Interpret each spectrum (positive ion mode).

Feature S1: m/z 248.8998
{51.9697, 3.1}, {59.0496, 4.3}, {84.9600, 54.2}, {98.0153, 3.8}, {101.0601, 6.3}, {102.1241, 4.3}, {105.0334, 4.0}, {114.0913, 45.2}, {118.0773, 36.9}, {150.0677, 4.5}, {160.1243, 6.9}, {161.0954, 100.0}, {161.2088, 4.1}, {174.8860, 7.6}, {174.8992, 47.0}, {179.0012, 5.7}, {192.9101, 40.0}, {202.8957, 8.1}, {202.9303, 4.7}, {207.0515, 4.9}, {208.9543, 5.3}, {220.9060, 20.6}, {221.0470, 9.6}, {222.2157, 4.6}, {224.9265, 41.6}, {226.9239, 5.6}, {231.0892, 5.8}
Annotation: Reads as inorganic or metal-containing ion. A better scan would help confirm this. RT 63 s.

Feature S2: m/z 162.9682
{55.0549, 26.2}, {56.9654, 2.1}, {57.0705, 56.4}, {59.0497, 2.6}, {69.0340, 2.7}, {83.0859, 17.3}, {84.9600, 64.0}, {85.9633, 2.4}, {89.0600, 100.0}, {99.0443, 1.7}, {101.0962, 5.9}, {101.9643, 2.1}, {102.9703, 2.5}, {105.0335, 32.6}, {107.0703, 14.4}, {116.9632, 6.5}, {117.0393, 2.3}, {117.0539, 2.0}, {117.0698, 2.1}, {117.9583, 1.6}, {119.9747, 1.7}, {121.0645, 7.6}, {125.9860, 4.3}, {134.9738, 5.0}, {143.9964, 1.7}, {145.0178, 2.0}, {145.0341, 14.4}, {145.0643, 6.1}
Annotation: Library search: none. No formula scored well. RT 62 s.

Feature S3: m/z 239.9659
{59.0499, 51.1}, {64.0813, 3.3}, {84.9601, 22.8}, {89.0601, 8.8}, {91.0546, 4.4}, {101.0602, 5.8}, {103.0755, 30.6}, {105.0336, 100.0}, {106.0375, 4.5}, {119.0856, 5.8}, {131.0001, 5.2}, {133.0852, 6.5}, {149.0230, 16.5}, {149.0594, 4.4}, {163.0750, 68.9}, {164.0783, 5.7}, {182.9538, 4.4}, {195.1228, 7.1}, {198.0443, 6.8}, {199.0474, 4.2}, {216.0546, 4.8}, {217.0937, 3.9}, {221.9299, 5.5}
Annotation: Reads as inorganic or metal-containing ion. A better scan would help confirm this. RT 63 s.

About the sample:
Listed for the study as a whole: Bacteria, Fungi
Instrument: Q Exactive Plus
Setting: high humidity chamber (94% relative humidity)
Material: building material coupon swab
Title: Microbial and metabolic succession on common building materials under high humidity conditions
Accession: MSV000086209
